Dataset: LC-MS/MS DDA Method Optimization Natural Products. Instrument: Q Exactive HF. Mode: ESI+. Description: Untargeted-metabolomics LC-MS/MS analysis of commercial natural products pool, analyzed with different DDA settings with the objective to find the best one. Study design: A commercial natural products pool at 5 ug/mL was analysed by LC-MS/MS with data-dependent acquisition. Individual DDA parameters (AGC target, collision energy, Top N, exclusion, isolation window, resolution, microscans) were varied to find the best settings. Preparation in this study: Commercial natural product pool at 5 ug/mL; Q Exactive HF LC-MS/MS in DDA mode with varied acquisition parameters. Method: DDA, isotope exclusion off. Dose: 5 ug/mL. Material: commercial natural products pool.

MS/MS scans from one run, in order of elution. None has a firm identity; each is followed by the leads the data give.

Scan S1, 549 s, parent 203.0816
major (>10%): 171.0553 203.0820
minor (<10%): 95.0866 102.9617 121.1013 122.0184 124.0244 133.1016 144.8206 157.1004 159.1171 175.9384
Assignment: Neutral losses: CH4O to 171.0553. Ion C11H11N2O2+, likely [M+H]+ of C11H10N2O2; structure open. A better scan would help confirm this.

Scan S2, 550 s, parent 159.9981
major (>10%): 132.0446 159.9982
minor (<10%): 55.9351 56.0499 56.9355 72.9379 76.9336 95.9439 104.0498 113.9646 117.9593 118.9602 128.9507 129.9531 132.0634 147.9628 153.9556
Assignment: No confident formula. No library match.

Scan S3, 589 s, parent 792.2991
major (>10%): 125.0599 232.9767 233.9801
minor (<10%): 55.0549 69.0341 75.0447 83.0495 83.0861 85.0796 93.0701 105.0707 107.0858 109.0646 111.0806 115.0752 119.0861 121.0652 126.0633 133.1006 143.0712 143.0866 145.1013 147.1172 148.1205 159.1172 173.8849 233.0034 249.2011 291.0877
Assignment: Small ions: 147.1172 C11H15+, 125.0599 C7H9O2+, 107.0858 C8H11+. No confident formula. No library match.

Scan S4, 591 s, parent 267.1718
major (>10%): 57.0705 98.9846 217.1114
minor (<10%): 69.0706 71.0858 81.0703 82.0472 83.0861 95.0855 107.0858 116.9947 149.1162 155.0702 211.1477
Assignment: Likely Tributyl phosphate, CCCCOP(=O)(OCCCC)OCCCC (C12H27O4P, [M+H]+). Class: Organic phosphoric acids and derivatives.
Structure candidates for C12H27O4P [M+H]+, most likely first: Tributyl phosphate, CCCCOP(=O)(OCCCC)OCCCC (84%); none of these (16%)

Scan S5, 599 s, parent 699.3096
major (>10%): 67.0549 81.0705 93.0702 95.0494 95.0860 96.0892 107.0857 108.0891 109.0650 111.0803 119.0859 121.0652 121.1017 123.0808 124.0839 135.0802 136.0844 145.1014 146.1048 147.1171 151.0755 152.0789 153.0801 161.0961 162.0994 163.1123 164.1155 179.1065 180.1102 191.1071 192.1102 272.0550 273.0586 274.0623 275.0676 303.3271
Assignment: Small ions: 151.0755 C9H11O2+, 123.0808 C8H11O+, 95.0860 C7H11+. Ranked ion formulas (unconfirmed): C34H48N2NaO12+, score 0.13. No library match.

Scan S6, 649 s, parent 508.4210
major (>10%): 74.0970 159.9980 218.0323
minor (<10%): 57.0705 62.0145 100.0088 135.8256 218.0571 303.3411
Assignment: Best ion formula, uncertain: C27H58NO7+. Another ion of the same compound would help confirm this.

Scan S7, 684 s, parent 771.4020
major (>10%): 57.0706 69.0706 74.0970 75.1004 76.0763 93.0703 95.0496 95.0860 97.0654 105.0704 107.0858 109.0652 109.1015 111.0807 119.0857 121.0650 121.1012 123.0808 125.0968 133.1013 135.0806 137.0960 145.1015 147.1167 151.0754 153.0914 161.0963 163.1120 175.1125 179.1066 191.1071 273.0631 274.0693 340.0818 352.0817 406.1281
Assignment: Small ions: 151.0754 C9H11O2+, 123.0808 C8H11O+, 95.0860 C7H11+. No confident formula. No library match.

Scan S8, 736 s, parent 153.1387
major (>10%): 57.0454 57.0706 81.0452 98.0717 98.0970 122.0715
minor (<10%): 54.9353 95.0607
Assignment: Ion formula C9H17N2+; adduct and structure open. Another ion of the same compound would help confirm this. Some main peaks are unassigned, so the spectrum may be mixed.

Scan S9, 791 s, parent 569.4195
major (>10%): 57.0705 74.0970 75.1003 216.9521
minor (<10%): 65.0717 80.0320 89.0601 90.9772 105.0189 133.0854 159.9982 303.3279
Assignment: Small ions: 89.0601 C4H9O2+, 74.0970 C4H12N+. No confident formula. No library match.

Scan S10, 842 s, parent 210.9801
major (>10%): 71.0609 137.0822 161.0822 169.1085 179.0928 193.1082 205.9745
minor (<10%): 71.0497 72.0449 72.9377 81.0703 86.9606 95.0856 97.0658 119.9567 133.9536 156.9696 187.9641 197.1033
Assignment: No confident formula. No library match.

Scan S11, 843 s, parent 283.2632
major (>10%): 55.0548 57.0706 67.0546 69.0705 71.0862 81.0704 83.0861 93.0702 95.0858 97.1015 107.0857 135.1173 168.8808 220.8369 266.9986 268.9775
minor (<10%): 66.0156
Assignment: Peaks explained: 71.0862 C5H11+, 69.0705 C5H9+. Ion formula C18H35O2+; adduct and structure open. Class: Fatty Acyls.

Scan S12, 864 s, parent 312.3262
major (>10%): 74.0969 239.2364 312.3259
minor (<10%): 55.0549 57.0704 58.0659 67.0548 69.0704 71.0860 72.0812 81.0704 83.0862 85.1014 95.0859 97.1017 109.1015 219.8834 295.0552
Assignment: Ion C20H42NO+, likely [M+H]+ of C20H41NO; structure open.

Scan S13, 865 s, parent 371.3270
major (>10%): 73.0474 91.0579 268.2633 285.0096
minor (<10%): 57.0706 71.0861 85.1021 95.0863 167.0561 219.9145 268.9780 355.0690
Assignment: Ranked ion formulas (unconfirmed): C21H43N2O3+, score 0.12. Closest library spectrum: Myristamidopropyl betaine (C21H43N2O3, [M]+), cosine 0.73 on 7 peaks; too weak to name it.

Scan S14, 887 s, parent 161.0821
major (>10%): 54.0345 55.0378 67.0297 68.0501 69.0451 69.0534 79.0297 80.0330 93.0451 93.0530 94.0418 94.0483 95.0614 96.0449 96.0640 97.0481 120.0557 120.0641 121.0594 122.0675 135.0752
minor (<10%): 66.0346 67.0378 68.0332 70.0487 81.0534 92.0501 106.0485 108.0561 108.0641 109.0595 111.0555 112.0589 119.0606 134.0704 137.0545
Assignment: Best ion formula, uncertain: C8H9N4+. Some main peaks are unassigned, so the spectrum may be mixed.

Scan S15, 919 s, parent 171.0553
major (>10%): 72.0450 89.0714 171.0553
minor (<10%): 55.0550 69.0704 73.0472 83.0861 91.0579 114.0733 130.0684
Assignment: Small ions: 89.0714 C3H9N2O+. No confident formula. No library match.

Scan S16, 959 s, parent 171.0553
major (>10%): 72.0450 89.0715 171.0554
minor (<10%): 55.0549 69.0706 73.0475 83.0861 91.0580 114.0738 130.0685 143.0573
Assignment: Small ions: 89.0715 C3H9N2O+. No confident formula. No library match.
